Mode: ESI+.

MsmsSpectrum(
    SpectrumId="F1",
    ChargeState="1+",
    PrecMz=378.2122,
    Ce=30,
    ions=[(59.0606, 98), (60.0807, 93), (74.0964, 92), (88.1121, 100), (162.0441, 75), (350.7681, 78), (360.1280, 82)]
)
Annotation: Ion formula C17H32NO8+; adduct and structure open. This scan alone may not settle the call. Much of the strong signal is not assigned to this ion. Elutes at 18.6 min.

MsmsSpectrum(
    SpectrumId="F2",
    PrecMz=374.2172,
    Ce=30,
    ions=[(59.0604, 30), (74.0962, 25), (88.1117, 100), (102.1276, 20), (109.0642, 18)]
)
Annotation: Best ion formula, uncertain: C18H32NO7+. This scan alone may not settle the call. (p = 0.85) The spectrum may be mixed. Elutes at 18.5 min.
Assigned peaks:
- 109.0642 = C7H9O+
- 102.1276 = C6H16N+
- 88.1117 = C5H14N+
- 74.0962 = C4H12N+

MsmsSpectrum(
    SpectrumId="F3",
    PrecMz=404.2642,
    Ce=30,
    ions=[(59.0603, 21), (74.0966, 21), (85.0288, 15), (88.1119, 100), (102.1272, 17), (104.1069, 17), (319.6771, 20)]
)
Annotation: Best ion formula, uncertain: C20H38NO7+. This scan alone may not settle the call. (p = 0.74). Elutes at 18.6 min.
Assigned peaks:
- 104.1069 = C5H14NO+
- 102.1272 = C6H16N+
- 88.1119 = C5H14N+
- 85.0288 = C4H5O2+
- 74.0966 = C4H12N+

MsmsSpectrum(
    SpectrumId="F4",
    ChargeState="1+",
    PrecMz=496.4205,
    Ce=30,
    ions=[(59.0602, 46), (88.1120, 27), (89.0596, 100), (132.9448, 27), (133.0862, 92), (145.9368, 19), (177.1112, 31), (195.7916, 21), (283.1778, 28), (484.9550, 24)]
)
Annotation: Ion formula C26H58NO7+; adduct and structure open. This scan alone may not settle the call. (p = 0.96). Elutes at 18.5 min.

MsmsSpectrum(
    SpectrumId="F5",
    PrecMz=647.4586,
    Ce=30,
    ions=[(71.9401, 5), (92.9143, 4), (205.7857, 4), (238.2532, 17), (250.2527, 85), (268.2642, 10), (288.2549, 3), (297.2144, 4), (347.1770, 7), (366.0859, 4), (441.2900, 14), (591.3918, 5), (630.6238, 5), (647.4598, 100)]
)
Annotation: Best ion formula, uncertain: C42H64O3P+. This scan alone may not settle the call. Elutes at 18.6 min.

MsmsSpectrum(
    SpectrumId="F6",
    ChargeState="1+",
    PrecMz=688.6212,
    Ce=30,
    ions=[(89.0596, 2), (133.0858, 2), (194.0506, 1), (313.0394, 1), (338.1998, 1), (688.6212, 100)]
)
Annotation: Ion C42H83NNaO4+, likely [M+Na]+ of C42H83NO4; structure open. This scan alone may not settle the call. (p = 0.72). Elutes at 18.6 min.

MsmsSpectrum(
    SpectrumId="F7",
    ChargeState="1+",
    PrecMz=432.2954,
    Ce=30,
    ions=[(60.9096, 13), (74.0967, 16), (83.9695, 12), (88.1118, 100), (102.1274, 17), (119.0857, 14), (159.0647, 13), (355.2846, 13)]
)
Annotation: Best ion formula, uncertain: C22H42NO7+. (p = 0.72). Elutes at 18.6 min.
Ranked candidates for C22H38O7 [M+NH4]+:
- Ascorbyl palmitate, CCCCCCCCCCCCCCCC(=O)OCC(O)C1OC(=O)C(O)=C1O: 0.14
- other: 0.86
Assigned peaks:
- 355.2846 = C21H39O4+ loss of CH3NO3
- 159.0647 = C7H11O4+
- 119.0857 = C9H11+
- 102.1274 = C6H16N+
- 88.1118 = C5H14N+
- 74.0967 = C4H12N+

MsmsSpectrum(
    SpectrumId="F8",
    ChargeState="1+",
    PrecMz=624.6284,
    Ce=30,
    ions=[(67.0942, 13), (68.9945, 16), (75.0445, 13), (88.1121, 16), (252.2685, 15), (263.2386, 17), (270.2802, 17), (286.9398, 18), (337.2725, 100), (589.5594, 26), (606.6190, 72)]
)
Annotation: Ion formula C40H82NO3+; adduct and structure open. The spectrum may be mixed. Elutes at 18.5 min.

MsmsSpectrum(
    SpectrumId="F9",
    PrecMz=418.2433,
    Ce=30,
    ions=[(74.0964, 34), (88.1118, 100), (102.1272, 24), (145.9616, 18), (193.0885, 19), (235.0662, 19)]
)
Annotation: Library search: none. Formula candidates: C20H36NO8+ 0.79. Fragments with one fitting formula: 102.1272 C6H16N+, 88.1118 C5H14N+, 74.0964 C4H12N+. The spectrum may be mixed. Elutes at 18.5 min.

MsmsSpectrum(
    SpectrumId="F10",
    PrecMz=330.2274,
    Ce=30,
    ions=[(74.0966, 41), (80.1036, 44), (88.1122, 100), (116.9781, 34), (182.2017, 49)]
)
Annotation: Best ion formula, uncertain: C17H32NO5+. (p = 0.89) The spectrum may be mixed. Elutes at 18.5 min.
Ranked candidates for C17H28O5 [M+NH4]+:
- Arteether, CCOC1OC2OC3(C)CCC4C(C)CCC(C1C)C24OO3: 0.26
- other: 0.74
Assigned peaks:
- 88.1122 = C5H14N+
- 74.0966 = C4H12N+

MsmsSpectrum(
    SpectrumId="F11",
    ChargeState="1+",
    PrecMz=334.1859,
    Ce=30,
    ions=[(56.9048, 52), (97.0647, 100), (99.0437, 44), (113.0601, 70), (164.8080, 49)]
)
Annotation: Best ion formula, uncertain: C15H28NO7+. This scan alone may not settle the call. (p = 0.90). Elutes at 18.5 min.
Assigned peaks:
- 113.0601 = C6H9O2+
- 99.0437 = C5H7O2+
- 97.0647 = C6H9O+

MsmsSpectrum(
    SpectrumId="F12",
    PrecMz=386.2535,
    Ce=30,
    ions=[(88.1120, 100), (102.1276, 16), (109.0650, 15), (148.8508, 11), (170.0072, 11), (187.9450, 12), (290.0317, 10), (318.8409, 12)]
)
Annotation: Ion formula C20H36NO6+; adduct and structure open. This scan alone may not settle the call. (p = 0.93) The spectrum may be mixed. Elutes at 18.5 min.
Assigned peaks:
- 170.0072 = C6H4NO5+
- 109.0650 = C7H9O+
- 102.1276 = C6H16N+
- 88.1120 = C5H14N+

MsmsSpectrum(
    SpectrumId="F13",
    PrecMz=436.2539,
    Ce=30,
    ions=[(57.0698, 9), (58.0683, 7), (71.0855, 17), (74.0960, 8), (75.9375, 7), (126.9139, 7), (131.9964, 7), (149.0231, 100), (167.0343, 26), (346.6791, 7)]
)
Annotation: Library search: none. No confident formula. Fragments with one fitting formula: 74.0960 C4H12N+, 71.0855 C5H11+, 57.0698 C4H9+. The spectrum may be mixed. Elutes at 18.5 min.

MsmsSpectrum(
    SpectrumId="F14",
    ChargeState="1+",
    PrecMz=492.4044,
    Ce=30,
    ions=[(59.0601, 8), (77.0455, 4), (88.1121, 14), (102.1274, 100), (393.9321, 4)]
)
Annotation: Best ion formula, uncertain: C30H54NO4+. (p = 0.65). Elutes at 18.5 min.
Assigned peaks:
- 102.1274 = C6H16N+
- 88.1121 = C5H14N+

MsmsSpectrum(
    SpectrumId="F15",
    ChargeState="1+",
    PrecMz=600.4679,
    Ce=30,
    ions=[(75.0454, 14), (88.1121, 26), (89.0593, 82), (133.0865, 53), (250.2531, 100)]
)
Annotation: Best ion formula, uncertain: C30H66NO10+. (p = 0.67). Elutes at 18.5 min.
Assigned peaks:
- 250.2531 = C17H32N+
- 133.0865 = C6H13O3+
- 89.0593 = C4H9O2+

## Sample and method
Sample origin: Caenorhabditis elegans
Instrument: Thermo Orbitrap ID-X Tribrid
Genotype: osm-8(dr170) ptr-23(dr180) double mutant
Method: positive mode lipidomics, C18
Material: whole worms (day 1 adults)
Medium: NGM plates with OP50, 51 mM NaCl
Time: day 1 adult
This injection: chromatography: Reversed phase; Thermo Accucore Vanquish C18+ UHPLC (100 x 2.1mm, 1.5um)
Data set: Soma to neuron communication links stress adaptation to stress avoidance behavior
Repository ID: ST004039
